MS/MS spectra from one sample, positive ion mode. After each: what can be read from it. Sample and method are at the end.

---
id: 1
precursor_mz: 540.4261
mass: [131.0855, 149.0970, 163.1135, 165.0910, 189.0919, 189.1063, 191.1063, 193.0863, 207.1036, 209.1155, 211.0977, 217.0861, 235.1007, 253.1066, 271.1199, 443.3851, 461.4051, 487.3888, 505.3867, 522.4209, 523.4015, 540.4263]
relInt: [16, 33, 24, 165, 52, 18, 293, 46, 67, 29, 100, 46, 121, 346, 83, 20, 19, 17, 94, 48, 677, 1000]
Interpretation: Tentative composition C31H58NO6+. (p = 0.69). tR 3.3 min.
Fragment ions: 149.0970: C10H13O+; 165.0910: C10H13O2+; 189.0919: C12H13O2+; 191.1063: C12H15O2+; 193.0863: C11H13O3+; 209.1155: C12H17O3+; 211.0977: C11H15O4+; 217.0861: C13H13O3+; 253.1066: C13H17O5+; 505.3867: C31H53O5+; 523.4015: C31H55O6+; 540.4263: precursor

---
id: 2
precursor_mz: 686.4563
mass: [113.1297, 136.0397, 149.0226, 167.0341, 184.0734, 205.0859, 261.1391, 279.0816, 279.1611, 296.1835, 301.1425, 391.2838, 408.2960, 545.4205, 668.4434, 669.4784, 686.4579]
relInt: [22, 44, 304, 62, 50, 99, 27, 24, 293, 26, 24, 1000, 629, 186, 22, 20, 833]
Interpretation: Tentative composition C40H64NO8+. Another ion of the same compound would help confirm this. (p = 0.56). tR 3.3 min.
Fragment ions: 149.0226: C8H5O3+; 167.0341: C8H7O4+; 205.0859: C12H13O3+; 279.1611: C19H21NO+•; 391.2838: C24H39O4+; 408.2960: C20H42NO7+; 545.4205: C34H57O5+; 686.4579: precursor

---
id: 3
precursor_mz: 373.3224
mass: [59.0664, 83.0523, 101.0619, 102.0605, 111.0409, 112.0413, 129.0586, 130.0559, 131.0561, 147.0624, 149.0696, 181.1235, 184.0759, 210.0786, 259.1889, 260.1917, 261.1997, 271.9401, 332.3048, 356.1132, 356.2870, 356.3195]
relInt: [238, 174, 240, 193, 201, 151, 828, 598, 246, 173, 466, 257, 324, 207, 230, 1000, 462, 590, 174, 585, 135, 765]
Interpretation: Unknown. tR 3.4 min.

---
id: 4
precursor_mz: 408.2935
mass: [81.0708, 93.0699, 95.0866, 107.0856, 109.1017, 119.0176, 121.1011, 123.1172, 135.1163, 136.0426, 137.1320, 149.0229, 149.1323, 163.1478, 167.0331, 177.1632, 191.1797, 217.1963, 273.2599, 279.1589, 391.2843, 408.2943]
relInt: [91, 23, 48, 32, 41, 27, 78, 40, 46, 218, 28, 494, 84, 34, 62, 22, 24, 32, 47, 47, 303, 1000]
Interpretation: Tentative composition C24H42NO2S+. tR 3.4 min.

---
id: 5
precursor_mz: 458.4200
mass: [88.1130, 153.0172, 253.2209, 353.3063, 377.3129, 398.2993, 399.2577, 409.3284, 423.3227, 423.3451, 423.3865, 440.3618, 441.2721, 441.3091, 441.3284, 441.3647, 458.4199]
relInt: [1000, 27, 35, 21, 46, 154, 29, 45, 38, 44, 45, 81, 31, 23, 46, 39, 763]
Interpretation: Tentative composition C27H56NO4+. A better scan would help confirm this. (p = 0.76). tR 3.4 min.
Fragment ions: 88.1130: C5H14N+; 458.4199: precursor

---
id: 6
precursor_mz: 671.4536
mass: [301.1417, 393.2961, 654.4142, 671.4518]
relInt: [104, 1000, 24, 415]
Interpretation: Tentative composition C38H64NaO8+. A better scan would help confirm this. (p = 0.69). tR 3.4 min.
Fragment ions: 393.2961: C22H42NaO4+; 671.4518: precursor

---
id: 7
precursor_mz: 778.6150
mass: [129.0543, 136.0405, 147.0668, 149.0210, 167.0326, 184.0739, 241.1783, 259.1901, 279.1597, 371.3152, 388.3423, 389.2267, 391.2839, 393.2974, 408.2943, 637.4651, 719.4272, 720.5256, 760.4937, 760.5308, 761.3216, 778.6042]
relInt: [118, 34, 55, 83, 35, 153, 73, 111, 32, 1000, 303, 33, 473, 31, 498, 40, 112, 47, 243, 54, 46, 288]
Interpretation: Tentative composition C46H84NO8+. Another ion of the same compound would help confirm this. (p = 0.71). tR 3.4 min.
Fragment ions: 129.0543: C6H9O3+; 184.0739: C9H12O4+•; 241.1783: C14H25O3+; 259.1901: C14H27O4+; 371.3152: C22H43O4+; 388.3423: C22H46NO4+; 391.2839: C24H39O4+; 408.2943: C20H42NO7+

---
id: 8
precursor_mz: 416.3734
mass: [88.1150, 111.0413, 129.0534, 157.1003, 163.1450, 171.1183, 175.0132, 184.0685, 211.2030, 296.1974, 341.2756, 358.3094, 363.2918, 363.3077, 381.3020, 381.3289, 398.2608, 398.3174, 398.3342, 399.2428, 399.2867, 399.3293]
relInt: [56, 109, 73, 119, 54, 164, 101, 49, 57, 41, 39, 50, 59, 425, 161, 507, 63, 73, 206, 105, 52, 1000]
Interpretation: The ion is C24H50NO4+. A better scan would help confirm this. Much of the strong signal is not assigned to this ion. tR 3.4 min.

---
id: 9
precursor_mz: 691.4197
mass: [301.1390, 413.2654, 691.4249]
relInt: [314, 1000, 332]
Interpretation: Tentative composition C40H60NaO8+. A better scan would help confirm this. (p = 0.90). tR 3.4 min.
Fragment ions: 301.1390: C16H22NaO4+; 691.4249: precursor

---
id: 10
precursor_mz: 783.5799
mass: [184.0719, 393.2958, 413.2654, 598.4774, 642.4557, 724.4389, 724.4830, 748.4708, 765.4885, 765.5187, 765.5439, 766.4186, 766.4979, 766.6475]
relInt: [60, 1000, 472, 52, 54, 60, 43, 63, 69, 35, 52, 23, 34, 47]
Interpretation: Ion C46H80NaO8+, likely [M+Na]+ of C46H80O8; structure open. (p = 0.80). tR 3.4 min.
Fragment ions: 393.2958: C22H42NaO4+

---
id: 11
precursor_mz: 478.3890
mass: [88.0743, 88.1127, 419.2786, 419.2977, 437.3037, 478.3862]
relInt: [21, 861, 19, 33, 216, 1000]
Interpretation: Small ions: 88.1127 C5H14N+. Formula candidates: C29H52NO4+, score 0.45. tR 3.4 min.

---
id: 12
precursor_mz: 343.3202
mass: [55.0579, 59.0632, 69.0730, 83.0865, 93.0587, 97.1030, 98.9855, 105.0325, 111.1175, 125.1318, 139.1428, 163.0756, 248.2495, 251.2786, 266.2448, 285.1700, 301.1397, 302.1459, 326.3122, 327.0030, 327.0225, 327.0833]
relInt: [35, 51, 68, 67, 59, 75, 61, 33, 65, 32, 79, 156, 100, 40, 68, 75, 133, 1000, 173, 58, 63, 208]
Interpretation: Small ions: 111.1175 C8H15+, 83.0865 C6H11+. tR 3.5 min.

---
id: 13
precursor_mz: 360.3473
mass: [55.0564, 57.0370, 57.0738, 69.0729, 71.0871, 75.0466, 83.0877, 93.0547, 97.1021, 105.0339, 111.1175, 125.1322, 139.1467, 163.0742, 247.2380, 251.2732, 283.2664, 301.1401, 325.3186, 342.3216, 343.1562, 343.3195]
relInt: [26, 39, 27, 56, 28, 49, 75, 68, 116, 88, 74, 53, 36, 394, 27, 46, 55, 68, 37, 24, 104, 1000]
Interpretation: Tentatively the lipid MG O-18:1 (C21H42O3, [M+NH4]+). (p = 0.66). tR 3.5 min.
Fragment ions: 93.0547: C3H9O3+; 97.1021: C7H13+; 111.1175: C8H15+; 125.1322: C9H17+; 251.2732: C18H35+; 343.3195: C21H43O3+

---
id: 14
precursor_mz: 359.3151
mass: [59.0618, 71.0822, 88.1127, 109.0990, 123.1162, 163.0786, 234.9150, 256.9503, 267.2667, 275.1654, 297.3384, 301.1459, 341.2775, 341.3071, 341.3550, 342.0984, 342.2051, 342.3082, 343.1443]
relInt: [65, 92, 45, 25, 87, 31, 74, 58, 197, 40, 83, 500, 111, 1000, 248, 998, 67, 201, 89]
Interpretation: Tentatively the lipid MG 18:0 (C21H42O4, [M+H]+). tR 3.6 min.

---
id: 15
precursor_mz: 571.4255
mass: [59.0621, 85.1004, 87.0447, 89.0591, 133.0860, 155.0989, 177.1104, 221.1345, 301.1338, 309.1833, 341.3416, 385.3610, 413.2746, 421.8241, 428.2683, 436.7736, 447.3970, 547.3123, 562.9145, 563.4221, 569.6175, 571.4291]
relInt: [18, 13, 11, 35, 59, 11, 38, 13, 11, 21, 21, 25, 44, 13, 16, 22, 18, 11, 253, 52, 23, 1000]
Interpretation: Small ions: 89.0591 C4H9O2+, 85.1004 C6H13+. tR 3.6 min.

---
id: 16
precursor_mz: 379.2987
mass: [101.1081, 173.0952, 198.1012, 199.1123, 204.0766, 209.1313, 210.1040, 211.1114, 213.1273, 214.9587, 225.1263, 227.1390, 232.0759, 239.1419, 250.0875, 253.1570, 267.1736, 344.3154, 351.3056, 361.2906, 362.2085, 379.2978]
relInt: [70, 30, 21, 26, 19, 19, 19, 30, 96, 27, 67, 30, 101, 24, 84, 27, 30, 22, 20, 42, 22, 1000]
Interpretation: Mass differences fit CO to 351.3056. Small ions: 101.1081 C5H13N2+. tR 3.6 min.

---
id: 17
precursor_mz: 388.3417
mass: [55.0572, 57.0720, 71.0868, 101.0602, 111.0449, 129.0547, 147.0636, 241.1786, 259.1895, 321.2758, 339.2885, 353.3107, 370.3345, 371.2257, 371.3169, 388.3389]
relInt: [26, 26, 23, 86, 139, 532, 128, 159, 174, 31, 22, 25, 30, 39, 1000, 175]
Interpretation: [M+NH4]+ of C22H42O4, probably Di(2-ethylhexyl) adipate, CCCCC(CC)COC(=O)CCCCC(=O)OCC(CC)CCCC. Likely class: Fatty Acyls. (p = 0.84). tR 3.7 min.
Possible structures for C22H42O4 [M+NH4]+ (probability): Di(2-ethylhexyl) adipate, CCCCC(CC)COC(=O)CCCCC(=O)OCC(CC)CCCC 84%; Dioctyl adipate, CCCCCCCCOC(=O)CCCCC(=O)OCCCCCCCC 7%; none of these 9%
Fragment ions: 101.0602: C5H9O2+; 111.0449: C6H7O2+; 129.0547: C6H9O3+; 259.1895: C14H27O4+ from *OC(=O)CCCCC(=O)OCC(CC)CCCC; 371.3169: C22H43O4+; 388.3389: precursor

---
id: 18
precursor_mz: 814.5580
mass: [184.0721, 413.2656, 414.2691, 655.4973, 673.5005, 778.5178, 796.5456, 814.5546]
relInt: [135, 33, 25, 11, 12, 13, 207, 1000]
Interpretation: Tentative composition C44H81NO10P+. (p = 0.83). tR 3.7 min.
Fragment ions: 184.0721: C5H15NO4P+; 655.4973: C41H67O6+; 796.5456: C44H79NO9P+; 814.5546: precursor

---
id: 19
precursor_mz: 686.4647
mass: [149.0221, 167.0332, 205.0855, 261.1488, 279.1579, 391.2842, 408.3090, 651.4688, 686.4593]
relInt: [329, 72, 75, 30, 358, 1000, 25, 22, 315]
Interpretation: Tentative composition C40H64NO8+. Another ion of the same compound would help confirm this. (p = 0.77). tR 3.7 min.
Fragment ions: 149.0221: C8H5O3+; 167.0332: C8H7O4+; 205.0855: C12H13O3+; 279.1579: C16H23O4+; 391.2842: C24H39O4+; 686.4593: precursor

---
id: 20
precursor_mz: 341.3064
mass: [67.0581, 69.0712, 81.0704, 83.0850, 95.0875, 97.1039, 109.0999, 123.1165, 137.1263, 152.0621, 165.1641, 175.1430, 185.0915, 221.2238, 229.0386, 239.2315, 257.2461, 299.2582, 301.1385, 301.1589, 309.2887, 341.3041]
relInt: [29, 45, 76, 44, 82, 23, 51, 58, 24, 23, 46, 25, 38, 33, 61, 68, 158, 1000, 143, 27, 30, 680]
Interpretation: Tentative composition C21H41O3+. A better scan would help confirm this. (p = 0.78). tR 3.7 min.
Fragment ions: 81.0704: C6H9+; 83.0850: C6H11+; 123.1165: C9H15+; 165.1641: C12H21+; 257.2461: C16H33O2+; 299.2582: C18H35O3+; 341.3041: precursor

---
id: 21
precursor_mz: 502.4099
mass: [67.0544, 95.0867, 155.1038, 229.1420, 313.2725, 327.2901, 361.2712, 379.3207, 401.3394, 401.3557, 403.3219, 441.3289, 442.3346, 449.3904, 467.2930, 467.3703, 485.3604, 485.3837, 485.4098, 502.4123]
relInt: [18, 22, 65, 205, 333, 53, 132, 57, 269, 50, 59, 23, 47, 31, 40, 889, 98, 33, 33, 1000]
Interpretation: Tentative composition C28H56NO6+. tR 3.8 min.
Fragment ions: 229.1420: C12H21O4+; 313.2725: C19H37O3+; 327.2901: C20H39O3+; 401.3394: C27H45O2+; 403.3219: C26H43O3+; 467.3703: C28H51O5+; 502.4123: precursor

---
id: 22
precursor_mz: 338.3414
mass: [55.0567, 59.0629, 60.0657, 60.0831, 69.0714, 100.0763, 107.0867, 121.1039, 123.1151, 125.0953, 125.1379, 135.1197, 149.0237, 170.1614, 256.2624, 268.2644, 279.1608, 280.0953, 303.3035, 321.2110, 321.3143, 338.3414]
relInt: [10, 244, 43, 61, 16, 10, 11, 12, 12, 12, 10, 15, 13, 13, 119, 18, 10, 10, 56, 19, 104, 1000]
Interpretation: The ion is C22H44NO+. tR 3.8 min.

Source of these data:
Sample origin: Mus musculus
Study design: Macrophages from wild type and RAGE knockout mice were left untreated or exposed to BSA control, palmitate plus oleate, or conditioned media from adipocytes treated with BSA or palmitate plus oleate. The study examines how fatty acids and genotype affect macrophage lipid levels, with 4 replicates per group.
Run details: material: macrophages; method: QTOF positive mode; genotype: wild type
Project: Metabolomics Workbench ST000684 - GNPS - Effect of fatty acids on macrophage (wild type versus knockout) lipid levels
